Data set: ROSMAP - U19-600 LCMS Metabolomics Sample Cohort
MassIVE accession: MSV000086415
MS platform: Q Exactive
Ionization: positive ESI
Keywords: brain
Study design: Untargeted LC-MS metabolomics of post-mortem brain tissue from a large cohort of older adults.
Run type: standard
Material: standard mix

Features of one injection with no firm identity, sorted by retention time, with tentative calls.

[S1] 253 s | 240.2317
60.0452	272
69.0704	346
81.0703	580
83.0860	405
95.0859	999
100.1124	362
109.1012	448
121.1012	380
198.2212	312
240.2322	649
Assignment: Best ion formula, uncertain: C15H30NO+. Possibly formed in the source. Estimated probability 0.89.
Fragment ions: 60.0452: C2H6NO+ loss of C13H24; 69.0704: C5H9+ loss of C10H21NO; 81.0703: C6H9+ loss of C9H21NO; 83.0860: C6H11+ loss of C9H19NO; 95.0859: C7H11+ loss of C8H19NO; 100.1124: C6H14N+ loss of C9H16O; 109.1012: C8H13+ loss of C7H17NO; 121.1012: C9H13+ loss of C6H17NO; 198.2212: C13H28N+ loss of C2H2O; 240.2322: C15H30NO+ (precursor)

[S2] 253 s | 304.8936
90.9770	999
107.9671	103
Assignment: Reads as inorganic or metal-containing ion. Estimated probability 0.65.

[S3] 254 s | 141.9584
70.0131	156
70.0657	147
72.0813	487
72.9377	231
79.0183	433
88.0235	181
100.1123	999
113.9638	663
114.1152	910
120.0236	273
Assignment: Reads as iron adduct ion (FeC3H4NO2+). This scan alone may not settle the call. Estimated probability 0.95.

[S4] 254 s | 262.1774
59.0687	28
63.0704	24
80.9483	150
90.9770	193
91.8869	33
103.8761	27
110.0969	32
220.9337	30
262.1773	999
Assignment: Composition C14H25NNaO2+; not identified further. This ion alone may not settle the call.

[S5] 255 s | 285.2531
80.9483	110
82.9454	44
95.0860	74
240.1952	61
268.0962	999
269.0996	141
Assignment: Best ion formula, uncertain: C16H33N2O2+. This ion alone may not settle the call. Much of the strong signal is not assigned to this ion.

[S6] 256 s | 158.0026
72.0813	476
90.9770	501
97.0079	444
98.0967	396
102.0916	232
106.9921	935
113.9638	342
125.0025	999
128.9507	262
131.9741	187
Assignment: No formula scored well. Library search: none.

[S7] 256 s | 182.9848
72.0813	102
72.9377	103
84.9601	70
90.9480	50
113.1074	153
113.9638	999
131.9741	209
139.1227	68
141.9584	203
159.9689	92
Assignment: Reads as inorganic or metal-containing ion. Estimated probability 0.80.

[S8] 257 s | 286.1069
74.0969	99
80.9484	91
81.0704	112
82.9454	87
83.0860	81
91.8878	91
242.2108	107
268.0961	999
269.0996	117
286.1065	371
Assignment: Ion C16H16NO4+, likely [M+H]+ of C16H15NO4; structure open. Estimated probability 0.90.
Fragment ions: 81.0704: C6H9+; 83.0860: C6H11+; 268.0961: C16H14NO3+ loss of H2O; 286.1065: C16H16NO4+ (precursor)
Candidates for C16H15NO4 [M+H]+, with the chance of each: Coumarin 343, O=C(O)c1cc2cc3c4c(c2oc1=O)CCCN4CCC3 47%; not listed 53%

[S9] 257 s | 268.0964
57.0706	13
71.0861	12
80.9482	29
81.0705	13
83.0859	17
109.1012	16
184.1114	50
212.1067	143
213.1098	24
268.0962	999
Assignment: Best ion formula, uncertain: C16H14NO3+. This scan alone may not settle the call. Estimated probability 0.77.
Fragment ions: 81.0705: C6H9+ loss of C10H5NO3; 184.1114: C13H14N+ loss of C3O3; 212.1067: C14H14NO+ loss of C2O2; 268.0962: C16H14NO3+ (precursor)
Candidates for C16H15NO4 [M+H-H2O]+, with the chance of each: Coumarin 343, O=C(O)c1cc2cc3c4c(c2oc1=O)CCCN4CCC3 30%; not listed 70%

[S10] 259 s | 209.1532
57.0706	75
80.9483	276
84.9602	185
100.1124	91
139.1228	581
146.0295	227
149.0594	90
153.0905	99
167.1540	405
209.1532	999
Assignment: Best ion formula, uncertain: C13H21O2+. This scan alone may not settle the call. Much of the strong signal is not assigned to this ion.

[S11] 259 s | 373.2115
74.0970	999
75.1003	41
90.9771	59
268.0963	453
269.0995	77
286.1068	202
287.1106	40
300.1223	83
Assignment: Low-mass fragments fit 74.0970 C4H12N+. Ranked ion formulas (unconfirmed): C21H29N2O4+ (score 0.49, explains 42%). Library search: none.

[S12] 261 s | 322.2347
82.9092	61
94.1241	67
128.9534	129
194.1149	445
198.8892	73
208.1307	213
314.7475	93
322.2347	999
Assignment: Best ion formula, uncertain: C17H33NNaO3+. This ion alone may not settle the call. Estimated probability 0.88.
Fragment ions: 194.1149: C9H17NNaO2+ loss of C8H16O; 208.1307: C10H19NNaO2+ loss of C7H14O; 322.2347: C17H33NNaO3+ (precursor)

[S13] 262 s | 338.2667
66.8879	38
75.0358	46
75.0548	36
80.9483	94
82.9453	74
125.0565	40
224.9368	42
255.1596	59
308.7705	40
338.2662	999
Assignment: Composition C18H37NNaO3+; not identified further. This ion alone may not settle the call.

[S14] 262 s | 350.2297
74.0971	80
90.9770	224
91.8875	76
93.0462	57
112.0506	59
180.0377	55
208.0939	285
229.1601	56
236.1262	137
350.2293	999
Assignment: Ion C18H33NNaO4+, likely [M+Na]+ of C18H33NO4; structure open.

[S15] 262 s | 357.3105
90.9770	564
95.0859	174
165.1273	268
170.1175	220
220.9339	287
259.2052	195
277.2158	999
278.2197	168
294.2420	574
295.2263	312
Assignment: Best ion formula, uncertain: C20H41N2O3+. This spectrum alone may not be enough to confirm it. Much of the strong signal is not assigned to this ion.

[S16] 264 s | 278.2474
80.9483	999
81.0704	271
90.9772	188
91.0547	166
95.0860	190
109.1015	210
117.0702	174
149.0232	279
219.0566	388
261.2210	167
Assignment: Best ion formula, uncertain: C18H32NO+. Much of the strong signal is not assigned to this ion.

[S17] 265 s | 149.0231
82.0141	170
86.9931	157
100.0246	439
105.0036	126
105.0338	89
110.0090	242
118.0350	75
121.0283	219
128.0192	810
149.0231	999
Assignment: Composition C8H5O3+; not identified further. Much of the strong signal is not assigned to this ion.

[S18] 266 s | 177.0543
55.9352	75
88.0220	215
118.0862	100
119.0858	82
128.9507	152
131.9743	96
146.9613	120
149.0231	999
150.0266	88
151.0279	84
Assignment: [M+H-H2O]+ of C10H10O4; best candidate, uncertain: Monoethyl phthalate, CCOC(=O)c1ccccc1C(=O)O. Estimated probability 0.59.
Fragment ions: 149.0231: C8H5O3+ loss of C2H4
Candidates for C10H10O4 [M+H-H2O]+, with the chance of each: Monoethyl phthalate, CCOC(=O)c1ccccc1C(=O)O 59%; not listed 41%

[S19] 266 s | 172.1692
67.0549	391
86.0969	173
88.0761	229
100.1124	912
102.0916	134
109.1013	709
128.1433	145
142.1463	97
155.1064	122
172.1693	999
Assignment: Ion C10H22NO+, likely [M+H]+ of C10H21NO; structure open. Estimated probability 0.81.
Fragment ions: 67.0549: C5H7+ loss of C5H15NO; 86.0969: C5H12N+ loss of C5H10O; 88.0761: C4H10NO+ loss of C6H12; 100.1124: C6H14N+ loss of C4H8O; 102.0916: C5H12NO+ loss of C5H10; 109.1013: C8H13+ loss of C2H9NO; 128.1433: C8H18N+ loss of C2H4O; 172.1693: C10H22NO+ (precursor)

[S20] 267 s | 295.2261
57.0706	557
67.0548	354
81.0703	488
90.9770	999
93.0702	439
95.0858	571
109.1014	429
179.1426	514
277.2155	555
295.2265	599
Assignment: Ion C18H31O3+, likely [M+H]+ of C18H30O3; structure open. Estimated probability 0.82.
Fragment ions: 57.0706: C4H9+; 67.0548: C5H7+; 81.0703: C6H9+; 93.0702: C7H9+; 95.0858: C7H11+; 109.1014: C8H13+ loss of C10H18O3; 179.1426: C12H19O+ loss of C6H12O2; 277.2155: C18H29O2+ loss of H2O; 295.2265: C18H31O3+ (precursor)

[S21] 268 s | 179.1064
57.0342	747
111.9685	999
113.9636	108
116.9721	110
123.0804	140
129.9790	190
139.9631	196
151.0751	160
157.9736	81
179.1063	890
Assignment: Composition C11H15O2+; not identified further. This scan alone may not settle the call.

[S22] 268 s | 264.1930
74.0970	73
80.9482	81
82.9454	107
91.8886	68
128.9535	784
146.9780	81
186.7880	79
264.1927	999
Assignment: Reads as inorganic or metal-containing ion. Estimated probability 0.80.

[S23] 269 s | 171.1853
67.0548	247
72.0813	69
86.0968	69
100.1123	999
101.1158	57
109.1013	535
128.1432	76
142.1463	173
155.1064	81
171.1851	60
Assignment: Ion C10H23N2+, likely [M+H]+ of C10H22N2; structure open. Estimated probability 0.84.
Fragment ions: 67.0548: C5H7+ loss of C5H16N2; 72.0813: C4H10N+ loss of C6H13N; 86.0968: C5H12N+ loss of C5H11N; 100.1123: C6H14N+ loss of C4H9N; 128.1432: C8H18N+ loss of C2H5N; 171.1851: C10H23N2+ (precursor)

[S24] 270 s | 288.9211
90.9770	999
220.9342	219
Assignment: Reads as inorganic or metal-containing ion. Estimated probability 0.65.

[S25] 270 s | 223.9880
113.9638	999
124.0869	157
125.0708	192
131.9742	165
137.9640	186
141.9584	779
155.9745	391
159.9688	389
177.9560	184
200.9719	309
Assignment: Reads as inorganic or metal-containing ion. Estimated probability 0.80.

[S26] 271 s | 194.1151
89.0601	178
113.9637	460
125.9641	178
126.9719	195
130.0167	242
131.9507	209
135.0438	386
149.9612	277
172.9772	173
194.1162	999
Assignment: Reads as inorganic or metal-containing ion. This scan alone may not settle the call. Estimated probability 0.78.

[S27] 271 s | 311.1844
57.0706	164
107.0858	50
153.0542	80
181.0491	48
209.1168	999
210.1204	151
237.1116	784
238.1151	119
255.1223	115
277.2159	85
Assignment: Ion C17H27O5+, likely [M+H]+ of C17H26O5; structure open. Estimated probability 0.79.
Fragment ions: 57.0706: C4H9+; 107.0858: C8H11+; 153.0542: C8H9O3+ loss of C9H18O2; 181.0491: C9H9O4+ loss of C8H18O; 209.1168: C12H17O3+ loss of C5H10O2; 237.1116: C13H17O4+ loss of C4H10O; 255.1223: C13H19O5+ loss of C4H8

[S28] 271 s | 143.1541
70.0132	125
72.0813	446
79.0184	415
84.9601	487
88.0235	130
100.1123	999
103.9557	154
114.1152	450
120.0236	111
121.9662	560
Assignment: Ion C8H19N2+, likely [M+H]+ of C8H18N2; structure open. Much of the strong signal is not assigned to this ion.

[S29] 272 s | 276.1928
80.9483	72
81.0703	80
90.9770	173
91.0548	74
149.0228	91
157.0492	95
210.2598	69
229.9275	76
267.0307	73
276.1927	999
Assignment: Composition C15H27NNaO2+; not identified further. This ion alone may not settle the call.

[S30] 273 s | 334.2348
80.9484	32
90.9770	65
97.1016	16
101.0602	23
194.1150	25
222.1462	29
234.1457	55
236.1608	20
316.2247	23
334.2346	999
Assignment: Best ion formula, uncertain: C18H33NNaO3+. This scan alone may not settle the call.

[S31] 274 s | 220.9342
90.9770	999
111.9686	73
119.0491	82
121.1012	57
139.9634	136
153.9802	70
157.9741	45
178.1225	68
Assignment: Reads as inorganic or metal-containing ion. Estimated probability 0.80.

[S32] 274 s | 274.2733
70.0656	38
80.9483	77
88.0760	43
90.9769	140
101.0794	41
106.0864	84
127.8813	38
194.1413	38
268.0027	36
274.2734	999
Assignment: Composition C16H36NO2+; not identified further.

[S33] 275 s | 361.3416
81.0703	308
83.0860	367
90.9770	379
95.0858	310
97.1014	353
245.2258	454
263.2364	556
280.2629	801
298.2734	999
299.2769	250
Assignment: Low-mass fragments fit 97.1014 C7H13+, 95.0858 C7H11+, 83.0860 C6H11+, 81.0703 C6H9+. Ranked ion formulas (unconfirmed): C20H45N2O3+ (score 0.39, explains 61%). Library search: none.

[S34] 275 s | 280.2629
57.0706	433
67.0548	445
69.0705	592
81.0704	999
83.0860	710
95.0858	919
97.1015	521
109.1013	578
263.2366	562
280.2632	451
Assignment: A weak lead: FA 18:2 amide, C18H33NO, [M+H]+. Estimated probability 0.66.
Fragment ions: 57.0706: C4H9+; 67.0548: C5H7+; 69.0705: C5H9+; 81.0704: C6H9+ loss of C12H25NO; 83.0860: C6H11+ loss of C12H23NO; 95.0858: C7H11+ loss of C11H23NO; 97.1015: C7H13+ loss of C11H21NO; 109.1013: C8H13+ loss of C10H21NO; 263.2366: C18H31O+ loss of NH3; 280.2632: C18H34NO+ (precursor)
